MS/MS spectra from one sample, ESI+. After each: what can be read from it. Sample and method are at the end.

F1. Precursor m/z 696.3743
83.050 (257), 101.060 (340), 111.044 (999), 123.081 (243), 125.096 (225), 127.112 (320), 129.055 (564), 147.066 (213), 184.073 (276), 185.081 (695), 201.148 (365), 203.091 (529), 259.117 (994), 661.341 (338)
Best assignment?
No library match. Tentative formulas, best first: C39H54NO10+ 0.42. Mass differences fit H2O + NH3 to 661.341. Low-mass fragments fit 127.112 C8H15O+, 111.044 C6H7O2+, 101.060 C5H9O2+, 83.050 C5H7O+. Elutes at 289 s.

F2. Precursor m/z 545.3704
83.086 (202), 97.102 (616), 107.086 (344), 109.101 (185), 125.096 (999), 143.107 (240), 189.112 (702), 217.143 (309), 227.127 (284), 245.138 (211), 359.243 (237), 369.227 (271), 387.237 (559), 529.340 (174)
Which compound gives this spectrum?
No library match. Tentative formulas, best first: C29H53O9+ 0.23. Low-mass fragments fit 109.101 C8H13+, 107.086 C8H11+, 97.102 C7H13+, 83.086 C6H11+. Elutes at 281 s.

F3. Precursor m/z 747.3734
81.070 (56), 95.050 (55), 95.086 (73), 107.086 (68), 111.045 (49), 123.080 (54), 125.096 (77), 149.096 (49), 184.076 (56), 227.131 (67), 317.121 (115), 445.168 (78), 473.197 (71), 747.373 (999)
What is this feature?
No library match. No confident formula. Low-mass fragments fit 149.096 C10H13O+, 111.045 C6H7O2+, 107.086 C8H11+, 95.086 C7H11+, 95.050 C6H7O+, 81.070 C6H9+. Elutes at 286 s.

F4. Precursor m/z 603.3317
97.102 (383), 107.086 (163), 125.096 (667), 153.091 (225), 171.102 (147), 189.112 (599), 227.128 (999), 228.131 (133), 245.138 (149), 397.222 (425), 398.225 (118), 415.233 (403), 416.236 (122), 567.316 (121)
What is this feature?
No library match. No confident formula. Low-mass fragments fit 107.086 C8H11+, 97.102 C7H13+. Elutes at 292 s.

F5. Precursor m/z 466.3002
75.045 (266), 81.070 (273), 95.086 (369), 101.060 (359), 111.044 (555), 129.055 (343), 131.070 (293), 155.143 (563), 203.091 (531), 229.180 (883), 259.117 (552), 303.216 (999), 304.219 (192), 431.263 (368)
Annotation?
C22H44NO9+; most likely C22H40O9 as [M+NH4]+. No structure assigned. Estimated probability 0.90. Elutes at 291 s.
Peaks: m/z 75.045 C3H7O2+; m/z 81.070 C6H9+; m/z 95.086 C7H11+; m/z 101.060 C5H9O2+; m/z 111.044 C6H7O2+; m/z 129.055 C6H9O3+; m/z 131.070 C6H11O3+; m/z 155.143 C10H19O+; m/z 203.091 C9H15O5+; m/z 229.180 C13H25O3+; m/z 303.216 C16H31O5+ (C6H13NO4 lost); m/z 431.263 C22H39O8+ (H2O + NH3 lost)

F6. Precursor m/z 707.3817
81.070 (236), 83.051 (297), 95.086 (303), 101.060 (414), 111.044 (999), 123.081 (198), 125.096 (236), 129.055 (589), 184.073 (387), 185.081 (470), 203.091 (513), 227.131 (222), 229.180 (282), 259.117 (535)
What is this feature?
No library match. No confident formula. Low-mass fragments fit 111.044 C6H7O2+, 101.060 C5H9O2+, 95.086 C7H11+, 81.070 C6H9+. Elutes at 286 s.

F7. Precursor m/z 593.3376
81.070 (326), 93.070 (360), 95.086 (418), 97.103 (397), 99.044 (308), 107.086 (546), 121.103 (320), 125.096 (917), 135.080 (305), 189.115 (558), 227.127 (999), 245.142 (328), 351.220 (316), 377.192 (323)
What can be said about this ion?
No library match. No confident formula. Low-mass fragments fit 107.086 C8H11+, 99.044 C5H7O2+, 95.086 C7H11+, 93.070 C7H9+, 81.070 C6H9+. Elutes at 278 s.

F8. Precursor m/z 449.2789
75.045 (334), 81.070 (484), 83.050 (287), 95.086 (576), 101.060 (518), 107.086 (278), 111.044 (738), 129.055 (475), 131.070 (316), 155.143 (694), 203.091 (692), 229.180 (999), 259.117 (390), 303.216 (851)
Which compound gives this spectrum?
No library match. No confident formula. Low-mass fragments fit 111.044 C6H7O2+, 107.086 C8H11+, 101.060 C5H9O2+, 95.086 C7H11+, 83.050 C5H7O+, 81.070 C6H9+, 75.045 C3H7O2+. Elutes at 295 s.

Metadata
Species: Homo sapiens
Acquired on: Q Exactive
Material: skin swab
Title: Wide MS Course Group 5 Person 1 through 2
Keywords: Human Skin, Metabolomics, Meta-metabolimcs
